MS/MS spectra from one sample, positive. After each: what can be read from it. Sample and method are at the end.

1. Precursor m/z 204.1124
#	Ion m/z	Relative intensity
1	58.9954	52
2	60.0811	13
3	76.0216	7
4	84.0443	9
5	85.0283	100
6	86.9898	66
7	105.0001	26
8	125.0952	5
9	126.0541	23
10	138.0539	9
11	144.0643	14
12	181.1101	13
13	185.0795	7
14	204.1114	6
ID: Small ions: 84.0443 C4H6NO+, 60.0811 C3H10N+. No confident formula. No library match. CE 20.

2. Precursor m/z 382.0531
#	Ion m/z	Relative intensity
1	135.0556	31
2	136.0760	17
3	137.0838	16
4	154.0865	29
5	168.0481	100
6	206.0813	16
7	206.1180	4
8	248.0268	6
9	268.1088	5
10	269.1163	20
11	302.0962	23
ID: Ion C15H16N3O5S2+, likely [M+H]+ of C15H15N3O5S2; structure open. Estimated probability 0.89. CE 40.
Peak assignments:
  135.0556 C7H7N2O+
  136.0760 C8H10NO+
  137.0838 C8H11NO+•
  154.0865 C8H12NO2+
  168.0481 C8H10NOS+
  206.0813 C11H12NO3+
  206.1180 C12H16NO2+
  268.1088 C15H14N3O2+
  269.1163 C15H15N3O2+•
  302.0962 C15H16N3O2S+ loss of SO3

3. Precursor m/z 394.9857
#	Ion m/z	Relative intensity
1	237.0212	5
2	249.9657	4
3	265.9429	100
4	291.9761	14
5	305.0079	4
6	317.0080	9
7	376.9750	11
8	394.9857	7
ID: Reads as inorganic or metal-containing ion. Estimated probability 0.80. CE 20.

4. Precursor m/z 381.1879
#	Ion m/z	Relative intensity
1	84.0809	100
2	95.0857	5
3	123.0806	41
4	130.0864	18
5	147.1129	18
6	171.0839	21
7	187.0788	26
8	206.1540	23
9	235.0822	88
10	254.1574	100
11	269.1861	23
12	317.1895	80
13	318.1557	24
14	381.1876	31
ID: Candidate ion formulas, none certain: C16H33N2O4S2+ (98% of fragment height). The first would be C16H32N2O4S2 as [M+H]+. Under C16H33N2O4S2+: fragments: 318.1557 C15H28NO2S2+, 317.1895 C15H29N2O3S+, 269.1861 C14H25N2O3+, 254.1574 C14H24NOS+, 235.0822 C10H19O2S2+, 206.1540 C13H20NO+, 187.0788 C9H15O2S+, 171.0839 C9H15OS+, 147.1129 C6H15N2O2+, 130.0864 C6H12NO2+, 123.0806 C8H11O+, 95.0857 C7H11+, 84.0809 C5H10N+. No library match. CE 30.

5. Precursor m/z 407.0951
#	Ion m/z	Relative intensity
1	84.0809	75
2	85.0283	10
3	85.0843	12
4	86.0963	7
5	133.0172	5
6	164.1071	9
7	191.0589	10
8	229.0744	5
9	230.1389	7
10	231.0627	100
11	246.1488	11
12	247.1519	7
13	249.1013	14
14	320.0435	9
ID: Losses from the precursor: C6H8O6 to 231.0627. Small ions: 164.1071 C10H14NO+, 86.0963 C5H12N+, 85.0283 C4H5O2+, 84.0809 C5H10N+. No confident formula. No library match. CE 40.

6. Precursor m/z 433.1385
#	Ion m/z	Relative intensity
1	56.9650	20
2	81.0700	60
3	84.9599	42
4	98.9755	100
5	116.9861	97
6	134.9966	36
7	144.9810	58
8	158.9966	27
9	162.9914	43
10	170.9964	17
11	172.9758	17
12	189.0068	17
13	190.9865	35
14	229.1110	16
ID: Best ion formula, uncertain: C16H25N4O8S+. This ion alone may not settle the call. Estimated probability 0.55. CE 50.
Peak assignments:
  81.0700 C6H9+
  98.9755 H3O4S+
  170.9964 C3H7O6S+
  189.0068 C3H9O7S+
  229.1110 C14H15NO2+•

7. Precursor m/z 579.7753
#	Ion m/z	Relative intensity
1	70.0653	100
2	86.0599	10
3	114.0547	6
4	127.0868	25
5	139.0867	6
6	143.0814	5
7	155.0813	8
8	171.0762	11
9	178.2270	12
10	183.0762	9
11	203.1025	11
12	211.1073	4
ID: Small ions: 171.0762 C7H11N2O3+, 155.0813 C7H11N2O2+, 139.0867 C7H11N2O+, 127.0868 C6H11N2O+, 114.0547 C5H8NO2+, 86.0599 C4H8NO+, 70.0653 C4H8N+. No confident formula. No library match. CE 60.

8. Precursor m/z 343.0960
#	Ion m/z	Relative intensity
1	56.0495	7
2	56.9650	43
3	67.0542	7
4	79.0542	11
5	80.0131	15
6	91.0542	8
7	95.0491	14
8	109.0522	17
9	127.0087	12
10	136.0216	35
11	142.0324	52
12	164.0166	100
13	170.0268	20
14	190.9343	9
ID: Ion C14H19N2O6S+, likely [M+H]+ of C14H18N2O6S; structure open. Estimated probability 0.82. CE 80.
Peak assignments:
  56.0495 C3H6N+
  67.0542 C5H7+
  79.0542 C6H7+
  80.0131 C4H2NO+
  91.0542 C7H7+
  95.0491 C6H7O+
  109.0522 C6H7NO+•
  127.0087 C5H5NOS+•
  136.0216 C7H6NS+
  142.0324 C6H8NOS+
  164.0166 C8H6NOS+
  170.0268 C7H8NO2S+

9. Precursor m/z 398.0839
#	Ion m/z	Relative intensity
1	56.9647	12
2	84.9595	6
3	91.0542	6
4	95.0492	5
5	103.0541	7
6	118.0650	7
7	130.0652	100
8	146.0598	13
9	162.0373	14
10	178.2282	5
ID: Ion C16H20N3O5S2+, likely [M+H]+ of C16H19N3O5S2; structure open. Class: Carboxylic acids and derivatives. A better scan would help confirm this. Estimated probability 0.92. CE 80.
Peak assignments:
  91.0542 C7H7+
  95.0492 C6H7O+
  103.0541 C8H7+
  118.0650 C8H8N+
  130.0652 C9H8N+
  146.0598 C9H8NO+
  162.0373 C9H8NS+
Ranked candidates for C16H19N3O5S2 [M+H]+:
  NC(CSSCC(NC(=O)Cc1c[nH]c2ccccc12)C(=O)O)C(=O)O 41%
  not listed 59%

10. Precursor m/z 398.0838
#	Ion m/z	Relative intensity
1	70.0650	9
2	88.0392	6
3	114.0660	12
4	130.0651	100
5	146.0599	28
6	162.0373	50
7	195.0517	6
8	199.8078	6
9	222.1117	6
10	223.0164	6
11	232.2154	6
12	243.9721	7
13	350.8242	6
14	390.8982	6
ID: Ion C16H20N3O5S2+, likely [M+H]+ of C16H19N3O5S2; structure open. A better scan would help confirm this. Estimated probability 0.92. CE 50.
Peak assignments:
  70.0650 C4H8N+
  88.0392 C3H6NO2+
  114.0660 C4H8N3O+
  130.0651 C9H8N+
  146.0599 C9H8NO+
  162.0373 C9H8NS+
  195.0517 C7H15O2S2+
Ranked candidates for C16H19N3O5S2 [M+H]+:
  NC(CSSCC(NC(=O)Cc1c[nH]c2ccccc12)C(=O)O)C(=O)O 41%
  not listed 59%

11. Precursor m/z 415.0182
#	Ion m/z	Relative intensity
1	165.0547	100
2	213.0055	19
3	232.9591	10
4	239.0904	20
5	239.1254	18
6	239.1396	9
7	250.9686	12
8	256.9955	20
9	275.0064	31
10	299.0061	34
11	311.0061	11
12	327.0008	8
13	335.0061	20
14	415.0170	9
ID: No confident formula. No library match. CE 25.

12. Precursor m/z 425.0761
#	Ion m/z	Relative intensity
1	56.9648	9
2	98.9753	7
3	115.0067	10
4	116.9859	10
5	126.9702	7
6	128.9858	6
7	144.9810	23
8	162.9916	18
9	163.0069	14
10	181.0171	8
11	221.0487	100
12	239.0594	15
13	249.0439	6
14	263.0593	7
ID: Candidate ion formulas, none certain: C12H23N2NaO9PS+ (92% of fragment height). The first would be C12H23N2O9PS as [M+Na]+. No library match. CE 50.

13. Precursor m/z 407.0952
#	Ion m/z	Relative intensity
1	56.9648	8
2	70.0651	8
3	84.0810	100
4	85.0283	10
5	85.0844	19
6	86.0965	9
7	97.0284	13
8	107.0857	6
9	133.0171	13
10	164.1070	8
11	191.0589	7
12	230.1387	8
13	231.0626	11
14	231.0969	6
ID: Losses from the precursor: C6H8O6 to 231.0626. Small ions: 164.1070 C10H14NO+, 107.0857 C8H11+, 97.0284 C5H5O2+, 86.0965 C5H12N+, 85.0283 C4H5O2+, 84.0810 C5H10N+, 70.0651 C4H8N+. No confident formula. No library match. CE 50.

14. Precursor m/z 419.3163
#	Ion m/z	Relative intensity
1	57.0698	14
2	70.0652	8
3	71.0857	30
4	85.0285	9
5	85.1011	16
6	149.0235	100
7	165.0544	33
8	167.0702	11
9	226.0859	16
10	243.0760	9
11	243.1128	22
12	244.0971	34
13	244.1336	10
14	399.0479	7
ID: Ion C26H43O4+, likely [M+H]+ of C26H42O4; structure open. Estimated probability 0.82. CE 40.
Peak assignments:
  57.0698 C4H9+
  71.0857 C5H11+
  85.0285 C4H5O2+
  85.1011 C6H13+
  149.0235 C8H5O3+
  165.0544 C9H9O3+
  167.0702 C9H11O3+

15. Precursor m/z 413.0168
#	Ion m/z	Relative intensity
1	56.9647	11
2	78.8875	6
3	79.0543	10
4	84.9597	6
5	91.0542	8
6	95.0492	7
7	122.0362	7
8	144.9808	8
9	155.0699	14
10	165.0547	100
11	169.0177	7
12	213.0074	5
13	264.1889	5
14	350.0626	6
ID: Small ions: 95.0492 C6H7O+, 91.0542 C7H7+, 79.0543 C6H7+. Candidate ion formulas, none certain: C10H14N4O10PS+ (67% of fragment height). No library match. CE 60.

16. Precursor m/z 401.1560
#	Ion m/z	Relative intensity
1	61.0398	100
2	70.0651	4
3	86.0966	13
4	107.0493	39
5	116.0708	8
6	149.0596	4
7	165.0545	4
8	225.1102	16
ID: Small ions: 116.0708 C5H10NO2+, 107.0493 C7H7O+, 86.0966 C5H12N+. No confident formula. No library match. CE 40.

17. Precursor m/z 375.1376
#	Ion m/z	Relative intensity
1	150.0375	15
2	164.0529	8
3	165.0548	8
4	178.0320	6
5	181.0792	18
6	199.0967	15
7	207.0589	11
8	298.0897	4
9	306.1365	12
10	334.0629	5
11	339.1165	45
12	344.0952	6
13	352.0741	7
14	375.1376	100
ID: Best ion formula, uncertain: C19H23N2O4S+. Estimated probability 0.57. CE 20.
Peak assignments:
  150.0375 C8H8NS+
  164.0529 C9H10NS+
  165.0548 C9H9O3+
  178.0320 C9H8NOS+
  181.0792 C9H13N2S+
  199.0967 C10H15O4+
  207.0589 C10H11N2OS+
  298.0897 C17H16NO2S+ loss of C2H7NO2
  306.1365 C19H18N2O2+•
  339.1165 C19H19N2O2S+ loss of 2 H2O
  344.0952 C18H18NO4S+ loss of CH5N
  375.1376 C19H23N2O4S+ (precursor)
Ranked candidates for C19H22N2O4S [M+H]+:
  CNCCN1C(=O)C(O)C(c2ccc(OC)cc2)S(=O)c2ccccc21 (in silico) 11%
  not listed 89%

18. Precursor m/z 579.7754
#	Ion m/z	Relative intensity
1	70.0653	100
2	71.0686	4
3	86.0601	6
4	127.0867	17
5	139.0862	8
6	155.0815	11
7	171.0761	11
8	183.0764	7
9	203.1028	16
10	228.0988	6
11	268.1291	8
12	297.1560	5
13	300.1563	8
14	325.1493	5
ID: Small ions: 155.0815 C7H11N2O2+, 127.0867 C6H11N2O+, 86.0601 C4H8NO+, 70.0653 C4H8N+. No confident formula. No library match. CE 50.

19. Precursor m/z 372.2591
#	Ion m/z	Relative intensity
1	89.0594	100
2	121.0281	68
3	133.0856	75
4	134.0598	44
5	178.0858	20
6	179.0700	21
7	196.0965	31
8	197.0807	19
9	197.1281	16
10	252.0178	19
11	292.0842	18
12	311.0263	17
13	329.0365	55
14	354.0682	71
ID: Composition C16H38NO8+; not identified further. A better scan would help confirm this. Estimated probability 0.96. CE 30.
Peak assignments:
  89.0594 C4H9O2+
  121.0281 C7H5O2+
  133.0856 C6H13O3+
  178.0858 C10H12NO2+
  179.0700 C10H11O3+
  196.0965 C10H14NO3+
  197.0807 C10H13O4+

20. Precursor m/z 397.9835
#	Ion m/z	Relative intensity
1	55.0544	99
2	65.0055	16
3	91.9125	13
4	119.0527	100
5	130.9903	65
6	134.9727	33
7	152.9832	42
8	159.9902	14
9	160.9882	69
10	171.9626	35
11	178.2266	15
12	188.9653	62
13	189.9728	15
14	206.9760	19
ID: Reads as inorganic or metal-containing ion. A better scan would help confirm this. Estimated probability 0.78. CE 60.

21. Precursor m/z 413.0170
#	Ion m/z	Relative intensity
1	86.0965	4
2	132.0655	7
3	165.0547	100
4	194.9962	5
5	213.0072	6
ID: Small ions: 132.0655 C5H10NO3+. Candidate ion formulas, none certain: C10H14N4O10PS+ (64% of fragment height). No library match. CE 40.

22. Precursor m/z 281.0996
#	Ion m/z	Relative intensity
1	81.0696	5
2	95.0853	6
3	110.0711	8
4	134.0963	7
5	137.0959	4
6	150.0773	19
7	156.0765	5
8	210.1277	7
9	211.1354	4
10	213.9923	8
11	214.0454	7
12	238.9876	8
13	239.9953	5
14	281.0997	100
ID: Best ion formula, uncertain: C10H13N6O4+. The call may need more than this one scan. Estimated probability 0.61. CE 30.
Peak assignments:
  81.0696 C6H9+
  110.0711 C5H8N3+
  156.0765 C6H10N3O2+
  281.0997 C10H13N6O4+ (precursor)

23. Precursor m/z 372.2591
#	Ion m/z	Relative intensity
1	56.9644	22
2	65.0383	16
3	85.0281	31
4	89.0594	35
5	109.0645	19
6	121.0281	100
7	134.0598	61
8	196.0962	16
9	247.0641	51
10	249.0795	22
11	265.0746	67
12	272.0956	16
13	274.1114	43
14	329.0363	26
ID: Composition C16H38NO8+; not identified further. A better scan would help confirm this. Some main peaks are unassigned, so the spectrum may be mixed. CE 50.

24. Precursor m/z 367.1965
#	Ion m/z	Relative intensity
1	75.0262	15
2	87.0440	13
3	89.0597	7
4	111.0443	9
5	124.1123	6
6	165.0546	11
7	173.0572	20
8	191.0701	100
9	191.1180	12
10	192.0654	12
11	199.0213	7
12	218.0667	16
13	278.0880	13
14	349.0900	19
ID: Small ions: 124.1123 C8H14N+, 111.0443 C6H7O2+, 89.0597 C4H9O2+, 87.0440 C4H7O2+. No confident formula. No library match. CE 25.

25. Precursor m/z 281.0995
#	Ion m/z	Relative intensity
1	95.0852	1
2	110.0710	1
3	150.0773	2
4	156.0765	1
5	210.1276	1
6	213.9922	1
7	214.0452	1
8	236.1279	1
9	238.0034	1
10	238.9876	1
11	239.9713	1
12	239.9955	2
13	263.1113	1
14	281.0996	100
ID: Small ions: 150.0773 C6H8N5+, 110.0710 C5H8N3+, 95.0852 C7H11+. No confident formula. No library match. CE 20.

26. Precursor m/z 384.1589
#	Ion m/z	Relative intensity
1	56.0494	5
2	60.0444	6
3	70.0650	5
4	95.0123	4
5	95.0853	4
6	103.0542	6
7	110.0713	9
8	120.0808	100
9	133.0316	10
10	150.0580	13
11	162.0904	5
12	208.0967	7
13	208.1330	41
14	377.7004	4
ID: [M+H]+ of C17H25N3O5S; a weak lead is Ser-Phe-Met, CSCCC(NC(=O)C(Cc1ccccc1)NC(=O)C(N)CO)C(=O)O or something close to it. Estimated probability 0.51. CE 50.
Peak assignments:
  56.0494 C3H6N+
  60.0444 C2H6NO+
  70.0650 C4H8N+
  95.0123 C5H3O2+
  95.0853 C7H11+
  103.0542 C8H7+
  110.0713 C5H8N3+
  120.0808 C8H10N+
  133.0316 C5H9O2S+
  150.0580 C5H12NO2S+
  208.0967 C11H14NO3+
  208.1330 C12H18NO2+
Ranked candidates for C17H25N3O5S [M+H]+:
  Phe-Ser-Met, CSCCC(NC(=O)C(CO)NC(=O)C(N)Cc1ccccc1)C(=O)O 30%
  Ser-Phe-Met, CSCCC(NC(=O)C(Cc1ccccc1)NC(=O)C(N)CO)C(=O)O 6%
  Phe-Met-Ser, CSCCC(NC(=O)C(N)Cc1ccccc1)C(=O)NC(CO)C(=O)O 4%
  not listed 60%

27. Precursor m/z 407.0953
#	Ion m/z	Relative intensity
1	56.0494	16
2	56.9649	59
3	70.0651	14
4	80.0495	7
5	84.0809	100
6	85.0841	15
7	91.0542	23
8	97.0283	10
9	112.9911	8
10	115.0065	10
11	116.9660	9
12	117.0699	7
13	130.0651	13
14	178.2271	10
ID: Small ions: 130.0651 C9H8N+, 117.0699 C9H9+, 97.0283 C5H5O2+, 91.0542 C7H7+, 84.0809 C5H10N+, 80.0495 C5H6N+, 70.0651 C4H8N+, 56.0494 C3H6N+. No confident formula. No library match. CE 80.

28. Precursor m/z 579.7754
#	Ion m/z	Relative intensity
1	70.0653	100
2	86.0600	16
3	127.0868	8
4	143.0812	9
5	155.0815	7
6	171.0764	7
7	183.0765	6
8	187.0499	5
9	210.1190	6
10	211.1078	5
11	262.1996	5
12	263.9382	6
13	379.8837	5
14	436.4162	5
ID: Small ions: 171.0764 C7H11N2O3+, 155.0815 C7H11N2O2+, 127.0868 C6H11N2O+, 86.0600 C4H8NO+, 70.0653 C4H8N+. No confident formula. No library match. CE 80.

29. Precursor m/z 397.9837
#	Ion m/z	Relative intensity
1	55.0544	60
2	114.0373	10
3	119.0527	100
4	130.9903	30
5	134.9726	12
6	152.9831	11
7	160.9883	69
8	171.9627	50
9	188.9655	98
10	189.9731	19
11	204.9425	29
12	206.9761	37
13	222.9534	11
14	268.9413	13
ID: Reads as inorganic or metal-containing ion. A better scan would help confirm this. Estimated probability 0.78. CE 50.

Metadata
Study organism: Homo sapiens
Project: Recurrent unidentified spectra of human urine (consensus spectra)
